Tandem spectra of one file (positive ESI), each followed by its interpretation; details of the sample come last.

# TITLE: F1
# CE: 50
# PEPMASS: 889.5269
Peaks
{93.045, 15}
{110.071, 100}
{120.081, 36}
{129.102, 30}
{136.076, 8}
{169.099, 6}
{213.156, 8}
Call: Tentatively CC(C)CC(NC(=O)C(CCCCN)NC(=O)C(NC(=O)C(NC(=O)C(Cc1ccccc1)NC(=O)C(Cc1ccccc1)NC(=O)C(N)Cc1cnc[nH]1)C(C)C)C(C)C)C(=O)O or a related isomer (C46H68N10O8, [M+H]+). Confidence 0.50. Elutes at 17.3 min.
Peak formulas, by exact mass: 93.045: C5H5N2+ | 110.071: C5H8N3+ | 120.081: C8H10N+ | 129.102: C6H13N2O+ | 136.076: C8H10NO+

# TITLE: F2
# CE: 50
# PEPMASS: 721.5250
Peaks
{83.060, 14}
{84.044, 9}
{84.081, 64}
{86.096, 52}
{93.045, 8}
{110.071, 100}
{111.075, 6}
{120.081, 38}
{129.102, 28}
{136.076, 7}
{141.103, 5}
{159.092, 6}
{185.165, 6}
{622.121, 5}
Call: Low-mass fragments fit 159.092 C10H11N2+, 136.076 C8H10NO+, 129.102 C6H13N2O+, 120.081 C8H10N+, 110.071 C5H8N3+, 93.045 C5H5N2+, 86.096 C5H12N+, 84.081 C5H10N+, 84.044 C4H6NO+, 83.060 C4H7N2+. Often a marker: 120.081 (phenylalanine immonium), 110.071 (histidine immonium), 86.096 (leucine or isoleucine immonium); isomers are possible. Tentative formulas, best first: C43H69N4O5+, score 0.15. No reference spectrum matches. The spectrum may be mixed. Elutes at 17.4 min.

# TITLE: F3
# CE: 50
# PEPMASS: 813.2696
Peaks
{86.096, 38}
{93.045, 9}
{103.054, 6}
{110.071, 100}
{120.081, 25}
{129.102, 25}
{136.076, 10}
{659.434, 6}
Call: Low-mass fragments fit 136.076 C8H10NO+, 129.102 C6H13N2O+, 120.081 C8H10N+, 110.071 C5H8N3+, 103.054 C8H7+, 93.045 C5H5N2+, 86.096 C5H12N+. Often a marker: 120.081 (phenylalanine immonium), 110.071 (histidine immonium), 86.096 (leucine or isoleucine immonium); isomers are possible. No formula scored well. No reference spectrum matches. The spectrum may be mixed. Elutes at 17.3 min.

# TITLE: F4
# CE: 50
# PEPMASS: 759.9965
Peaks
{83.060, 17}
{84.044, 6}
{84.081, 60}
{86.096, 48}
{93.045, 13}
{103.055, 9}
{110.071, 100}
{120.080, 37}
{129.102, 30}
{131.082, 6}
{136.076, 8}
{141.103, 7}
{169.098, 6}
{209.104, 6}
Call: Low-mass fragments fit 136.076 C8H10NO+, 129.102 C6H13N2O+, 120.080 C8H10N+, 110.071 C5H8N3+, 93.045 C5H5N2+, 86.096 C5H12N+, 84.081 C5H10N+, 84.044 C4H6NO+, 83.060 C4H7N2+. Often a marker: 120.080 (phenylalanine immonium), 110.071 (histidine immonium), 86.096 (leucine or isoleucine immonium); isomers are possible. No formula scored well. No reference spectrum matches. Elutes at 17.2 min.

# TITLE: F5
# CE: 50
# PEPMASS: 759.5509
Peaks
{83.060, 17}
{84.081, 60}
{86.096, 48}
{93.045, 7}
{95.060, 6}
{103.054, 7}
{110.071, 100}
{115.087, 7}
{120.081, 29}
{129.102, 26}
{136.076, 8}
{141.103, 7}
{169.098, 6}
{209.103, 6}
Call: Low-mass fragments fit 136.076 C8H10NO+, 129.102 C6H13N2O+, 120.081 C8H10N+, 115.087 C5H11N2O+, 110.071 C5H8N3+, 103.054 C8H7+, 95.060 C5H7N2+, 93.045 C5H5N2+, 86.096 C5H12N+, 84.081 C5H10N+, 83.060 C4H7N2+. Often a marker: 120.081 (phenylalanine immonium), 110.071 (histidine immonium), 86.096 (leucine or isoleucine immonium); isomers are possible. No formula scored well. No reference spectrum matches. The spectrum may be mixed. Elutes at 17.3 min.

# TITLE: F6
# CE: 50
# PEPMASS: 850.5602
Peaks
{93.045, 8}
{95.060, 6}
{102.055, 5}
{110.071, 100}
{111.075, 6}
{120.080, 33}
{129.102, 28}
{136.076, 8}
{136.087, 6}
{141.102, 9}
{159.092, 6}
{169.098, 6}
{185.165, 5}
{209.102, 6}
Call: Low-mass fragments fit 141.102 C7H13N2O+, 136.076 C8H10NO+, 129.102 C6H13N2O+, 120.080 C8H10N+, 110.071 C5H8N3+, 95.060 C5H7N2+, 93.045 C5H5N2+. Often a marker: 120.080 (phenylalanine immonium), 110.071 (histidine immonium); isomers are possible. No formula scored well. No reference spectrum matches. The spectrum may be mixed. Elutes at 17.4 min.

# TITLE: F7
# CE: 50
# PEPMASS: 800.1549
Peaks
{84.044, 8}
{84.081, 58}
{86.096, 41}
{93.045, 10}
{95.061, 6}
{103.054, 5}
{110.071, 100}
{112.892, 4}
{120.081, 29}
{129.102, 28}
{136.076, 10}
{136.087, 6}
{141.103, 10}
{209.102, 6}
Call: Low-mass fragments fit 136.076 C8H10NO+, 129.102 C6H13N2O+, 120.081 C8H10N+, 110.071 C5H8N3+, 103.054 C8H7+, 95.061 C5H7N2+, 93.045 C5H5N2+, 86.096 C5H12N+, 84.081 C5H10N+, 84.044 C4H6NO+. Often a marker: 120.081 (phenylalanine immonium), 110.071 (histidine immonium), 86.096 (leucine or isoleucine immonium); isomers are possible. No formula scored well. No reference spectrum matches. The spectrum may be mixed. Elutes at 17.4 min.

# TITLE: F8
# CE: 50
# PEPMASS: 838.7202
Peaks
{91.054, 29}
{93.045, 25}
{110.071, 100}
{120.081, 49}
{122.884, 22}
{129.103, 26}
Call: Low-mass fragments fit 120.081 C8H10N+, 110.071 C5H8N3+, 93.045 C5H5N2+, 91.054 C7H7+. Often a marker: 120.081 (phenylalanine immonium), 110.071 (histidine immonium), 91.054 (benzyl or tropylium); isomers are possible. No formula scored well. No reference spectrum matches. The spectrum may be mixed. Elutes at 17.3 min.

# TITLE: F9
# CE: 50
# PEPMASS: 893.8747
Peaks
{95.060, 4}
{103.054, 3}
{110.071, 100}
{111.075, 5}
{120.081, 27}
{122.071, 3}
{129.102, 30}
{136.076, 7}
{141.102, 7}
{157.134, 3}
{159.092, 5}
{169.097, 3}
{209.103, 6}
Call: Low-mass fragments fit 141.102 C7H13N2O+, 136.076 C8H10NO+, 129.102 C6H13N2O+, 120.081 C8H10N+, 110.071 C5H8N3+. Often a marker: 120.081 (phenylalanine immonium), 110.071 (histidine immonium); isomers are possible. No formula scored well. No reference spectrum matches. The spectrum may be mixed. Elutes at 17.2 min.

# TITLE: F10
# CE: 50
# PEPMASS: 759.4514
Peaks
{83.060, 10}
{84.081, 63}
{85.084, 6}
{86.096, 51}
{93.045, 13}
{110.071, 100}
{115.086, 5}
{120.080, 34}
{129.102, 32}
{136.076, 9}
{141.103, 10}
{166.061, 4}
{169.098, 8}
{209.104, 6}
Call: Low-mass fragments fit 136.076 C8H10NO+, 129.102 C6H13N2O+, 120.080 C8H10N+, 115.086 C5H11N2O+, 110.071 C5H8N3+, 93.045 C5H5N2+, 86.096 C5H12N+, 84.081 C5H10N+, 83.060 C4H7N2+. Often a marker: 120.080 (phenylalanine immonium), 110.071 (histidine immonium), 86.096 (leucine or isoleucine immonium); isomers are possible. No formula scored well. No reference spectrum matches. The spectrum may be mixed. Elutes at 17.3 min.

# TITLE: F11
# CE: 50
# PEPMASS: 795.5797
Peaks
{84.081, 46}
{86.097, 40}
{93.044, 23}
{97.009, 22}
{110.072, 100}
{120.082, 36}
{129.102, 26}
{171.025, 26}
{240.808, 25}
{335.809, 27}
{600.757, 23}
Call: Low-mass fragments fit 129.102 C6H13N2O+, 110.072 C5H8N3+, 93.044 C5H5N2+, 86.097 C5H12N+, 84.081 C5H10N+. Often a marker: 110.072 (histidine immonium), 86.097 (leucine or isoleucine immonium), 84.081 (lysine or pipecolate immonium); isomers are possible. No formula scored well. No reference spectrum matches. The spectrum may be mixed. Elutes at 17.3 min.

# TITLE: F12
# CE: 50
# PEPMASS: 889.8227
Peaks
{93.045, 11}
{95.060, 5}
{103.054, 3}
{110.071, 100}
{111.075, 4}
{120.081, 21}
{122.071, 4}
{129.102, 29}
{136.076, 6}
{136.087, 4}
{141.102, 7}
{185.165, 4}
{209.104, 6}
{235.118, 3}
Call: Low-mass fragments fit 141.102 C7H13N2O+, 136.076 C8H10NO+, 129.102 C6H13N2O+, 120.081 C8H10N+, 110.071 C5H8N3+, 95.060 C5H7N2+, 93.045 C5H5N2+. Often a marker: 120.081 (phenylalanine immonium), 110.071 (histidine immonium); isomers are possible. No formula scored well. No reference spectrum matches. The spectrum may be mixed. Elutes at 17.4 min.

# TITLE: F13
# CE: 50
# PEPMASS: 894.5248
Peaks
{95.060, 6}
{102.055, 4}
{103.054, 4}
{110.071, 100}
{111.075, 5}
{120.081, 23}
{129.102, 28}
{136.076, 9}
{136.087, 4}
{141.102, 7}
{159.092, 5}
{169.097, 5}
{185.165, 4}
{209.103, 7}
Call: Low-mass fragments fit 141.102 C7H13N2O+, 136.076 C8H10NO+, 129.102 C6H13N2O+, 120.081 C8H10N+, 110.071 C5H8N3+, 95.060 C5H7N2+. Often a marker: 120.081 (phenylalanine immonium), 110.071 (histidine immonium); isomers are possible. No formula scored well. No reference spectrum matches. The spectrum may be mixed. Elutes at 17.3 min.

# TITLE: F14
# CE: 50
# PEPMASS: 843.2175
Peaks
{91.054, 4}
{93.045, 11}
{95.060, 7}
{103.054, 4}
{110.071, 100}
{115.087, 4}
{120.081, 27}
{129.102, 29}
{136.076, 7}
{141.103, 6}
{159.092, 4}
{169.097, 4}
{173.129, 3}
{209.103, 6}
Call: Low-mass fragments fit 136.076 C8H10NO+, 129.102 C6H13N2O+, 120.081 C8H10N+, 110.071 C5H8N3+, 95.060 C5H7N2+, 93.045 C5H5N2+. Often a marker: 120.081 (phenylalanine immonium), 110.071 (histidine immonium); isomers are possible. No formula scored well. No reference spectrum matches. The spectrum may be mixed. Elutes at 17.4 min.

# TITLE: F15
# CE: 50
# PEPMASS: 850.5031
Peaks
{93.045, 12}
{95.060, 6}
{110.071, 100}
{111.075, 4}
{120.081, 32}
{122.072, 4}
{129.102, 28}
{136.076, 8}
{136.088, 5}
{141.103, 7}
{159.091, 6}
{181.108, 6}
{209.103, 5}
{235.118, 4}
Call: Low-mass fragments fit 159.091 C10H11N2+, 136.076 C8H10NO+, 129.102 C6H13N2O+, 120.081 C8H10N+, 110.071 C5H8N3+, 95.060 C5H7N2+, 93.045 C5H5N2+. Often a marker: 120.081 (phenylalanine immonium), 110.071 (histidine immonium); isomers are possible. No formula scored well. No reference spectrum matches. The spectrum may be mixed. Elutes at 17.4 min.

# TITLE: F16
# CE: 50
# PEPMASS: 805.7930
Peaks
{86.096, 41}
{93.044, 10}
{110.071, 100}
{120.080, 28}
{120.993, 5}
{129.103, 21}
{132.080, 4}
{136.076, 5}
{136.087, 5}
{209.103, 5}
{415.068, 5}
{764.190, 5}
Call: Low-mass fragments fit 136.076 C8H10NO+, 110.071 C5H8N3+, 93.044 C5H5N2+, 86.096 C5H12N+. Often a marker: 110.071 (histidine immonium), 86.096 (leucine or isoleucine immonium); isomers are possible. No formula scored well. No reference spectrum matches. The spectrum may be mixed. Elutes at 17.4 min.

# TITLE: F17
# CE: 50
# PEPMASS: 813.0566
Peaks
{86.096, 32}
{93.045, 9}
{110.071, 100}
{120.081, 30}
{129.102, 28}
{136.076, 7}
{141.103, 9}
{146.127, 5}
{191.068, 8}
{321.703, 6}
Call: Low-mass fragments fit 129.102 C6H13N2O+, 120.081 C8H10N+, 110.071 C5H8N3+, 93.045 C5H5N2+, 86.096 C5H12N+. Often a marker: 120.081 (phenylalanine immonium), 110.071 (histidine immonium), 86.096 (leucine or isoleucine immonium); isomers are possible. No formula scored well. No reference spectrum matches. The spectrum may be mixed. Elutes at 17.3 min.

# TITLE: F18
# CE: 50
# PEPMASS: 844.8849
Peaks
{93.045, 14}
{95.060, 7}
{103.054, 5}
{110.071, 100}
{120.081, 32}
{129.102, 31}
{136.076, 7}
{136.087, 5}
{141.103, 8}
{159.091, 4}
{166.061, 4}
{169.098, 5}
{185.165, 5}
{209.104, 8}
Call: Low-mass fragments fit 136.087 C7H10N3+, 136.076 C8H10NO+, 129.102 C6H13N2O+, 120.081 C8H10N+, 110.071 C5H8N3+, 103.054 C8H7+, 95.060 C5H7N2+, 93.045 C5H5N2+. Often a marker: 120.081 (phenylalanine immonium), 110.071 (histidine immonium); isomers are possible. No formula scored well. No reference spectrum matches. The spectrum may be mixed. Elutes at 17.3 min.

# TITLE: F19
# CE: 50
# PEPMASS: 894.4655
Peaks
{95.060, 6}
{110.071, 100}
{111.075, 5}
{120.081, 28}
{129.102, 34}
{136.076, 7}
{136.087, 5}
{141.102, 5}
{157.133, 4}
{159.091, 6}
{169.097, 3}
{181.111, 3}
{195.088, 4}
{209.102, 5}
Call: Low-mass fragments fit 159.091 C10H11N2+, 136.076 C8H10NO+, 129.102 C6H13N2O+, 120.081 C8H10N+, 110.071 C5H8N3+, 95.060 C5H7N2+. Often a marker: 120.081 (phenylalanine immonium), 110.071 (histidine immonium); isomers are possible. No formula scored well. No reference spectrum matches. The spectrum may be mixed. Elutes at 17.4 min.

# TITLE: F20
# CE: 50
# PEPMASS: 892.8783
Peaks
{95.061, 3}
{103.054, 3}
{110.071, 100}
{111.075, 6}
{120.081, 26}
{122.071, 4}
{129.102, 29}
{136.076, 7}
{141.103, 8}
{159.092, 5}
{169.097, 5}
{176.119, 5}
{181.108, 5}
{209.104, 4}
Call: Low-mass fragments fit 169.097 C8H13N2O2+, 159.092 C10H11N2+, 136.076 C8H10NO+, 129.102 C6H13N2O+, 120.081 C8H10N+, 110.071 C5H8N3+. Often a marker: 120.081 (phenylalanine immonium), 110.071 (histidine immonium); isomers are possible. No formula scored well. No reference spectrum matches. The spectrum may be mixed. Elutes at 17.4 min.

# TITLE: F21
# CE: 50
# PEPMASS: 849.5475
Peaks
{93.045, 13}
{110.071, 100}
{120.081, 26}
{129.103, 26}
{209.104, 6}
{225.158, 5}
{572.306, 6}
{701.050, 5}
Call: Low-mass fragments fit 129.103 C6H13N2O+, 110.071 C5H8N3+, 93.045 C5H5N2+. Often a marker: 110.071 (histidine immonium); isomers are possible. No formula scored well. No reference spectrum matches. The spectrum may be mixed. Elutes at 17.4 min.

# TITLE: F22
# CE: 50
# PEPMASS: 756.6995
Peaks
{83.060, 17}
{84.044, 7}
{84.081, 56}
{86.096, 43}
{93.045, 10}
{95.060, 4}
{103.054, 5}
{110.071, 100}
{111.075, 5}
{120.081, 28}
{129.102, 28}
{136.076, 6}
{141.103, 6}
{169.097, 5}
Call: Low-mass fragments fit 136.076 C8H10NO+, 129.102 C6H13N2O+, 120.081 C8H10N+, 110.071 C5H8N3+, 93.045 C5H5N2+, 86.096 C5H12N+, 84.081 C5H10N+, 84.044 C4H6NO+, 83.060 C4H7N2+. Often a marker: 120.081 (phenylalanine immonium), 110.071 (histidine immonium), 86.096 (leucine or isoleucine immonium); isomers are possible. Tentative formulas, best first: C45H94N3O3S+, score 0.12. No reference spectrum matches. The spectrum may be mixed. Elutes at 17.3 min.

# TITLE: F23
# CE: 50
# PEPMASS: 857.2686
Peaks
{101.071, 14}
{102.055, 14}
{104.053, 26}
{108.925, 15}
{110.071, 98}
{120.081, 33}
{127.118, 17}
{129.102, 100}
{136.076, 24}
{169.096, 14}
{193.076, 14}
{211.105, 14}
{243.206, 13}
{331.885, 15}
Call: Low-mass fragments fit 136.076 C8H10NO+, 129.102 C6H13N2O+, 120.081 C8H10N+, 110.071 C5H8N3+, 102.055 C4H8NO2+, 101.071 C4H9N2O+. Often a marker: 136.076 (tyrosine immonium), 120.081 (phenylalanine immonium), 110.071 (histidine immonium); isomers are possible. No formula scored well. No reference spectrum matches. The spectrum may be mixed. Elutes at 17.3 min.

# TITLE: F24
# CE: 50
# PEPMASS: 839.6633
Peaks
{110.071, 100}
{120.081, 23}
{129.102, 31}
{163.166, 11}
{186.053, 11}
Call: Low-mass fragments fit 129.102 C6H13N2O+, 120.081 C8H10N+, 110.071 C5H8N3+. Often a marker: 120.081 (phenylalanine immonium), 110.071 (histidine immonium); isomers are possible. No formula scored well. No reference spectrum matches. The spectrum may be mixed. Elutes at 17.3 min.

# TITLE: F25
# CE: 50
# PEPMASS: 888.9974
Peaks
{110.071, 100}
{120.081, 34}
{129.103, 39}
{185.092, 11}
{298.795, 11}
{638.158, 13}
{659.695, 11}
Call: Low-mass fragments fit 129.103 C6H13N2O+, 120.081 C8H10N+, 110.071 C5H8N3+. Often a marker: 120.081 (phenylalanine immonium), 110.071 (histidine immonium); isomers are possible. No formula scored well. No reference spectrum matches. The spectrum may be mixed. Elutes at 17.3 min.

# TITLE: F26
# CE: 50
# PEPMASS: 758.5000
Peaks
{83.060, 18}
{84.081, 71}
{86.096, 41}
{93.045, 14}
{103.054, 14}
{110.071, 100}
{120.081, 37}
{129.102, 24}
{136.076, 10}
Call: Low-mass fragments fit 136.076 C8H10NO+, 129.102 C6H13N2O+, 120.081 C8H10N+, 110.071 C5H8N3+, 103.054 C8H7+, 93.045 C5H5N2+, 86.096 C5H12N+, 84.081 C5H10N+, 83.060 C4H7N2+. Often a marker: 120.081 (phenylalanine immonium), 110.071 (histidine immonium), 86.096 (leucine or isoleucine immonium); isomers are possible. No formula scored well. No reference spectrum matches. Elutes at 17.4 min.

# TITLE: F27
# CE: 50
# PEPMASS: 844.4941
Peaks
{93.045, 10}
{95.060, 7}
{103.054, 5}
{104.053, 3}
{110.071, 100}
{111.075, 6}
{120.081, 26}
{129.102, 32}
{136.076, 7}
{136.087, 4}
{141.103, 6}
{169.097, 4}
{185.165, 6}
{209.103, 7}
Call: Low-mass fragments fit 136.076 C8H10NO+, 129.102 C6H13N2O+, 120.081 C8H10N+, 110.071 C5H8N3+, 103.054 C8H7+, 95.060 C5H7N2+, 93.045 C5H5N2+. Often a marker: 120.081 (phenylalanine immonium), 110.071 (histidine immonium); isomers are possible. No formula scored well. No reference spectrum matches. The spectrum may be mixed. Elutes at 17.4 min.

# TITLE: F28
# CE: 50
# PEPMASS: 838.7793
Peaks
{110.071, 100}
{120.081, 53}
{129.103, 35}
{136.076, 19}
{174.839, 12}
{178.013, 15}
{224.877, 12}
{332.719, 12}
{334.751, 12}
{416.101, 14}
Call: Low-mass fragments fit 136.076 C8H10NO+, 129.103 C6H13N2O+, 120.081 C8H10N+, 110.071 C5H8N3+. Often a marker: 136.076 (tyrosine immonium), 120.081 (phenylalanine immonium), 110.071 (histidine immonium); isomers are possible. No formula scored well. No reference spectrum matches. The spectrum may be mixed. Elutes at 17.3 min.

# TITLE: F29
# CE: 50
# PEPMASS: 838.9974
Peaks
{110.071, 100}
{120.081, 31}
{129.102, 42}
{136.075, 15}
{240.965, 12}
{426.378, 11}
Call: Low-mass fragments fit 136.075 C8H10NO+, 129.102 C6H13N2O+, 120.081 C8H10N+, 110.071 C5H8N3+. Often a marker: 120.081 (phenylalanine immonium), 110.071 (histidine immonium); isomers are possible. No formula scored well. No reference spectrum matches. The spectrum may be mixed. Elutes at 17.3 min.

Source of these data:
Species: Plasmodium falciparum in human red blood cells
Acquired on: Thermo Orbitrap Exploris 240
Sample metadata: time: 8 h; strain: PfD7-GFP; material: red blood cells; health: infected; dose: 41 µM; chromatography: HILIC; Atlantis Premier BEH Z-HILIC (100 x 2.1mm, 1.7um)
Title: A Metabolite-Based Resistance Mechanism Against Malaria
